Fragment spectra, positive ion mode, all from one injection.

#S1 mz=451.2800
82.0531; 39 / 95.0851; 51 [C7H11+] / 105.0709; 44 [C8H9+] / 111.0555; 391 [C5H7N2O+] / 133.1024; 41 / 136.0624; 70 [C7H8N2O+•] / 137.0465; 49 / 145.1022; 58 [C11H13+] / 157.0607; 646 [C6H9N2O3+] / 158.0621; 74 / 405.2805; 91 / 448.3055; 94 / 449.3061; 47 / 451.2806; 999 [C24H39N2O6+ (precursor)]
ID: Best ion formula, uncertain: C24H39N2O6+. This scan alone may not settle the call. Estimated probability 0.90. RT = 274 s

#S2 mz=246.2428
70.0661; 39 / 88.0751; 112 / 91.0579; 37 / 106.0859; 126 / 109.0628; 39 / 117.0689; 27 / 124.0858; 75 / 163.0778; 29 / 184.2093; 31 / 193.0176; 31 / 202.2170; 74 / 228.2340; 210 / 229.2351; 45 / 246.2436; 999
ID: Ion formula C14H32NO2+; adduct and structure open. This scan alone may not settle the call. RT = 275 s

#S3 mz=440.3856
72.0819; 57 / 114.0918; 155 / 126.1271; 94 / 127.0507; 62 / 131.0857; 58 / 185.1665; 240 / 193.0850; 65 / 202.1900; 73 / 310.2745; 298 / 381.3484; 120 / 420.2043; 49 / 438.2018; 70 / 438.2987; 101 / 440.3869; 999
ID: Fragments with one fitting formula: 131.0857 C10H11+, 127.0507 C5H7N2O2+, 114.0918 C6H12NO+. RT = 277 s

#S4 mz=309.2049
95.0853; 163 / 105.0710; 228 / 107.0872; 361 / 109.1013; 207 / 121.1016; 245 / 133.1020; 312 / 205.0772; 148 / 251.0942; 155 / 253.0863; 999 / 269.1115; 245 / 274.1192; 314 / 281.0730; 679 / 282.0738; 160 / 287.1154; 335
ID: Fragments with one fitting formula: 133.1020 C10H13+, 121.1016 C9H13+, 109.1013 C8H13+, 95.0853 C7H11+. RT = 281 s

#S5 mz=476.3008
105.0720; 46 / 121.0633; 40 / 123.0411; 41 / 159.1175; 49 [C12H15+] / 175.1104; 48 / 189.1281; 39 [C13H17O+] / 305.1339; 49 / 440.2811; 158 [C27H38NO4+ (2 H2O lost)] / 458.2901; 730 [C27H40NO5+ (H2O lost)] / 459.2941; 258 / 460.2974; 42 / 473.2514; 44 / 474.3171; 75 / 476.3018; 999 [C27H42NO6+ (precursor)]
ID: Ion C27H42NO6+, likely [M+H]+ of C27H41NO6; structure open. Estimated probability 0.80. RT = 286 s

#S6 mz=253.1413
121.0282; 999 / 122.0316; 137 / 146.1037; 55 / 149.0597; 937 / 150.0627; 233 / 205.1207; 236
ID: Best ion formula, uncertain: C12H22NaO4+. This ion alone may not settle the call. RT = 289 s

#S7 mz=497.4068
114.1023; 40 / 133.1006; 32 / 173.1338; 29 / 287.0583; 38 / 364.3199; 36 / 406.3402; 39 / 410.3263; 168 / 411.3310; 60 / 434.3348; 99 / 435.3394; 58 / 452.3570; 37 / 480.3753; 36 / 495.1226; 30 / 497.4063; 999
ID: Fragments with one fitting formula: 114.1023 C5H12N3+. RT = 298 s

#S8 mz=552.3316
123.0439; 31 [C7H7O2+] / 137.0578; 26 / 333.2082; 19 / 351.1787; 25 / 386.2719; 25 / 403.1951; 18 / 404.2758; 24 / 516.3069; 30 / 534.3221; 336 [C33H44NO5+ (H2O lost)] / 535.3254; 103 / 536.3329; 52 / 549.3566; 29 / 550.3263; 22 / 552.3336; 999 [C33H46NO6+ (precursor)]
ID: Best ion formula, uncertain: C33H46NO6+. This scan alone may not settle the call. Estimated probability 0.77. RT = 310 s

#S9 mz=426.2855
109.1012; 58 [C8H13+] / 121.1024; 59 / 143.0848; 61 [C11H11+] / 179.1057; 85 / 237.1152; 62 / 256.1872; 65 / 310.1996; 104 / 312.1846; 79 / 328.2096; 70 / 408.2333; 81 / 408.2746; 999 [C23H38NO5+ (H2O lost)] / 409.2790; 218 / 424.2706; 60 / 426.2867; 524 [C23H40NO6+ (precursor)]
ID: Ion C23H40NO6+, likely [M+H]+ of C23H39NO6; structure open. This scan alone may not settle the call. Estimated probability 0.75. RT = 312 s.
Structure candidates for C23H39NO6 [M+H]+, most likely first: 0.36 Prostaglandin E2 serinol amide, CCCCCC(O)C=CC1C(O)CC(=O)C1CC=CCCCC(=O)NC(CO)CO; 0.64 none of these

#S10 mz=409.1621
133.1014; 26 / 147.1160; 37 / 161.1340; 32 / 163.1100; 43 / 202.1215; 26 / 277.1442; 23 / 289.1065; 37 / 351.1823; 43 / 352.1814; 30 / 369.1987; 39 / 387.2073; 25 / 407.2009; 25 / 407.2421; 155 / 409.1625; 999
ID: Best ion formula, uncertain: C22H26NaO6+. This scan alone may not settle the call. RT = 318 s

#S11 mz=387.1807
83.0513; 47 / 93.0708; 65 [C7H9+] / 103.0554; 32 / 105.0697; 999 [C8H9+] / 106.0745; 76 / 119.0502; 73 [C8H7O+] / 121.0658; 172 [C8H9O+] / 177.0887; 33 / 215.0911; 34 / 229.1084; 183 / 230.1156; 47 / 337.0628; 32 / 352.0988; 38 / 367.1246; 32
ID: Tentatively Cc1ccc(C2OC3COC(c4ccc(C)cc4)OC3C(C(O)CO)O2)cc1 (C22H26O6, [M+H]+). This scan alone may not settle the call. Estimated probability 0.60. RT = 318 s.
Structure candidates for C22H26O6 [M+H]+, most likely first: 0.60 Cc1ccc(C2OC3COC(c4ccc(C)cc4)OC3C(C(O)CO)O2)cc1; 0.03 Cc1ccccc1C1OC2COC(c3ccccc3C)OC2C(C(O)CO)O1; 0.37 none of these

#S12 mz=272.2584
86.0648; 71 / 93.0695; 91 [C7H9+] / 95.0864; 81 [C7H11+] / 100.0763; 409 [C5H10NO+] / 102.0920; 82 [C5H12NO+] / 105.0711; 60 / 109.1024; 78 / 119.0872; 70 / 121.1033; 62 / 135.0804; 69 / 254.2477; 999 [C16H32NO+ (H2O lost)] / 255.2546; 143 / 256.2675; 112 / 272.2569; 233 [C16H34NO2+ (precursor)]
ID: Ion C16H34NO2+, likely [M+H]+ of C16H33NO2; structure open. Estimated probability 0.77. RT = 324 s.
Structure candidates for C16H33NO2 [M+H]+, most likely first: 0.11 CCCCCCCCCCCCN1CCOC(O)C1 (in silico); 0.89 none of these

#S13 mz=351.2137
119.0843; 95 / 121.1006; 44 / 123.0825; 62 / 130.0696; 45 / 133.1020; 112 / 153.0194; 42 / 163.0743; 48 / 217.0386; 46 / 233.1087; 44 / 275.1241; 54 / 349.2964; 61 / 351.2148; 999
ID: Best ion formula, uncertain: C18H32NaO5+. This ion alone may not settle the call. RT = 326 s

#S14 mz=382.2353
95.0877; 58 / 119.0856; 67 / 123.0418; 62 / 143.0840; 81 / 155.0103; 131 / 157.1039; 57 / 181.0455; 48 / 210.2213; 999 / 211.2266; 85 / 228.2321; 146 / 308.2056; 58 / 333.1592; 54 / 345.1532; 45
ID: Ranked ion formulas (unconfirmed): C17H37NO6P+, score 0.20. Fragments with one fitting formula: 119.0856 C9H11+. RT = 328 s

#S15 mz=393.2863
207.0357; 11 / 209.1262; 40 / 218.1312; 31 / 275.1759; 17 / 276.1848; 11 / 292.2027; 93 [C16H26N3O2+] / 293.1859; 70 [C16H25N2O3+] / 294.1898; 11 / 302.1853; 147 / 303.1909; 23 / 376.2596; 999 [C21H34N3O3+ (NH3 lost)] / 377.2628; 195 / 378.2649; 34 / 391.2455; 11
ID: Tentatively CC(C)(C)C(=O)Nc1cc(NC(=O)C(C)(C)C)cc(NC(=O)C(C)(C)C)c1 (C21H33N3O3, [M+NH4]+). Estimated probability 0.67. RT = 334 s.
Structure candidates for C21H33N3O3 [M+NH4]+, most likely first: 0.67 CC(C)(C)C(=O)Nc1cc(NC(=O)C(C)(C)C)cc(NC(=O)C(C)(C)C)c1; 0.05 N-[3,5-bis(2-methylbutanoylamino)phenyl]-2-methylbutanamide, CCC(C)C(=O)Nc1cc(NC(=O)C(C)CC)cc(NC(=O)C(C)CC)c1; 0.28 none of these

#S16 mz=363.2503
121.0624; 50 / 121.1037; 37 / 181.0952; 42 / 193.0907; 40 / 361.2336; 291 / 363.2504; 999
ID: Best ion formula, uncertain: C20H36NaO4+. RT = 338 s

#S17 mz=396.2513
84.0833; 23 / 109.1029; 24 / 155.0104; 53 [C3H8O5P+] / 163.0769; 25 / 224.2372; 999 [C15H30N+] / 225.2400; 223 / 242.2478; 261 [C15H32NO+] / 243.2489; 31 / 267.1262; 27 / 322.2124; 37 / 376.2611; 39 / 377.2651; 103 / 378.2388; 87 / 396.2509; 54 [C18H39NO6P+ (precursor)]
ID: Best ion formula, uncertain: C18H39NO6P+. This scan alone may not settle the call. Estimated probability 0.75. RT = 339 s

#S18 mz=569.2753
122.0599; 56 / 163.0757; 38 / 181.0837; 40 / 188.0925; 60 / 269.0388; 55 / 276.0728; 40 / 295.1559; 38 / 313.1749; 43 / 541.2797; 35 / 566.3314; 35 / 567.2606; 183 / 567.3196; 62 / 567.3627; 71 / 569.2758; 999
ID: Losses from the precursor: CO to 541.2797. Fragments with one fitting formula: 122.0599 C7H8NO+. RT = 355 s

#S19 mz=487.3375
84.0451; 92 [C4H6NO+] / 114.0553; 79 [C5H8NO2+] / 121.1002; 54 / 130.0501; 999 [C5H8NO3+] / 141.0651; 116 [C6H9N2O2+] / 142.0505; 647 [C6H8NO3+] / 159.0771; 94 [C6H11N2O3+] / 187.0724; 422 [C7H11N2O4+] / 188.0560; 359 [C7H10NO5+] / 205.0820; 925 [C7H13N2O5+] / 206.0853; 94 / 247.2406; 48 / 265.2515; 70 / 282.2797; 68 [C18H36NO+]
ID: Ion C25H47N2O7+, likely [M+H]+ of C25H46N2O7; structure open. Estimated probability 0.82. RT = 356 s.
Structure candidates for C25H46N2O7 [M+H]+, most likely first: 0.17 CCCCCCC(O)CCCCCCCCCCC(=O)NC(CCC(=O)NCC(=O)O)C(=O)O (in silico); 0.83 none of these

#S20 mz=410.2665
98.9850; 77 [H4O4P+] / 119.0890; 60 / 130.0486; 61 / 135.1174; 78 [C10H15+] / 155.0120; 156 / 193.0856; 60 [C11H13O3+] / 215.1121; 61 / 238.2527; 999 [C16H32N+] / 239.2557; 175 / 240.2572; 102 / 256.2611; 263 / 336.2332; 103 / 351.1871; 77 / 410.2647; 133 [C19H41NO6P+ (precursor)]
ID: Probably LPE O-14:1, C19H40NO6P, as [M+H]+. This scan alone may not settle the call. Estimated probability 0.88. RT = 359 s

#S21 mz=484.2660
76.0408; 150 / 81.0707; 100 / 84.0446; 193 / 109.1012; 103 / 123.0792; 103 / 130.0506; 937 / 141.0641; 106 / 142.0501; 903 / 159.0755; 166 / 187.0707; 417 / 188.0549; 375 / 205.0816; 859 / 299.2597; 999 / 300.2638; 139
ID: Best ion formula, uncertain: C21H43NO9P+. This scan alone may not settle the call. RT = 362 s

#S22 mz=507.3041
107.0874; 27 / 152.0302; 82 / 181.0599; 27 / 182.0408; 42 / 209.0535; 49 [C7H10N2NaO4+] / 227.0657; 174 [C9H11N2O5+] / 302.2467; 138 [C18H33NNaO+] / 321.2413; 91 [C18H34NaO3+] / 404.2745; 76 / 419.2152; 30 [C20H32N2NaO6+ (C5H12O lost)] / 432.2703; 87 / 433.2818; 40 / 450.2805; 44 / 507.3055; 999 [C25H44N2NaO7+ (precursor)]
ID: Ion C25H44N2NaO7+, likely [M+Na]+ of C25H44N2O7; structure open. This scan alone may not settle the call. Estimated probability 0.92. RT = 365 s.
Structure candidates for C25H44N2O7 [M+Na]+, most likely first: 0.39 O=CCCCCCCCCCCCCCCCCC(=O)NC(CCC(=O)NCC(=O)O)C(=O)O; 0.61 none of these

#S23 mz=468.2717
83.0863; 95 [C6H11+] / 98.9843; 122 [C2H4KO2+] / 137.1329; 66 [C10H17+] / 155.0104; 341 [C5H8KO3+] / 181.0834; 63 / 193.0905; 63 / 209.0850; 63 / 250.2550; 251 / 296.2583; 538 [C18H34NO2+] / 297.2450; 999 [C21H31N+•] / 298.2469; 232 / 299.2586; 122 [C18H35O3+] / 315.1611; 62 / 333.1768; 96
ID: Tentatively 2-(12-hydroxyoctadecanoylamino)pentanedioic acid, CCCCCCC(O)CCCCCCCCCCC(=O)NC(CCC(=O)O)C(=O)O or a related isomer (C23H43NO6, [M+K]+). This ion alone may not settle the call. Estimated probability 0.51. RT = 372 s

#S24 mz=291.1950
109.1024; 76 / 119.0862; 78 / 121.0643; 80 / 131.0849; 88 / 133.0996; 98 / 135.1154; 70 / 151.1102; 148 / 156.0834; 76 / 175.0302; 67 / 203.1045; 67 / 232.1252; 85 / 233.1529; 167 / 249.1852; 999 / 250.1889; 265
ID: Ranked ion formulas (unconfirmed): C18H27O3+, score 0.11. Losses from the precursor: C2H2O to 249.1852. Fragments with one fitting formula: 119.0862 C9H11+. RT = 372 s

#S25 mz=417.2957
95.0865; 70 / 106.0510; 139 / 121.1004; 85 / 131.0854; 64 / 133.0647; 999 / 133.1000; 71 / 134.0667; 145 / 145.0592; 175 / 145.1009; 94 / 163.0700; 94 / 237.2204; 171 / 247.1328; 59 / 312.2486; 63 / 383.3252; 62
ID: Fragments with one fitting formula: 145.1009 C11H13+, 131.0854 C10H11+. RT = 376 s

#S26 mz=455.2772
97.1025; 73 / 98.9852; 293 [H4O4P+] / 107.0865; 83 [C8H11+] / 133.1009; 102 [C10H13+] / 135.1150; 108 / 155.0104; 999 [C3H8O5P+] / 159.1173; 79 [C12H15+] / 173.1325; 74 [C13H17+] / 175.1475; 77 [C13H19+] / 187.1505; 77 / 189.1604; 88 / 217.1620; 85 / 397.1991; 118 [C17H34O8P+ (C4H10 lost)] / 453.2941; 149
ID: Ion C21H44O8P+, likely [M+H]+ of C21H43O8P; structure open. This scan alone may not settle the call. Estimated probability 0.90. RT = 393 s

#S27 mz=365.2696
95.0860; 15 [C7H11+] / 107.0859; 26 [C8H11+] / 123.0817; 13 / 135.0824; 19 / 137.0595; 19 [C8H9O2+] / 152.0782; 20 / 165.0911; 23 [C10H13O2+] / 194.1306; 21 [C12H18O2+•] / 313.0641; 22 / 337.0693; 91 / 338.0706; 23 / 347.2573; 149 [C22H35O3+ (H2O lost)] / 348.2640; 42 / 365.2680; 999
ID: Best ion formula, uncertain: C22H37O4+. Estimated probability 0.65. RT = 397 s

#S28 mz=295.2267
81.0339; 694 [C5H5O+] / 81.0703; 413 [C6H9+] / 91.0550; 406 [C7H7+] / 93.0699; 438 [C7H9+] / 95.0499; 322 [C6H7O+] / 95.0867; 562 / 105.0697; 353 [C8H9+] / 107.0857; 446 [C8H11+] / 133.1011; 387 [C10H13+] / 151.1117; 999 [C10H15O+] / 161.1322; 309 [C12H17+] / 165.1274; 500 [C11H17O+] / 179.1418; 327 / 277.2159; 350 [C18H29O2+ (H2O lost)]
ID: A weak lead: FA 18:3;O, C18H30O3, [M+H]+. Estimated probability 0.70. RT = 403 s

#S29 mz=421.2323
146.9814; 509 [C2H5NaO4P+] / 179.0715; 43 / 203.0435; 152 / 221.0552; 439 [C6H15NaO5P+] / 235.0936; 44 / 283.0608; 63 / 285.1068; 97 / 321.1436; 796 [C12H27NaO6P+] / 322.1463; 83 / 351.1835; 79 / 369.1915; 68 / 419.1826; 894 / 419.2803; 34 / 421.2321; 999 [C18H39NaO7P+ (precursor)]
ID: Ion formula C18H39NaO7P+; adduct and structure open. Class: Organic phosphoric acids and derivatives. This scan alone may not settle the call. Estimated probability 0.97. RT = 403 s

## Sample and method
Organism: Rhinoceros unicornis
Acquired on: maXis
Study design: Fecal extracts from rhinoceros were analysed by LC-MS/MS before and after fecal microbiota transplant (FMT).
Extract: methanol
Method: maXis C18 UHPLC positive
Material: feces
Title: SD Zoo - Rhino FMT - Maxis
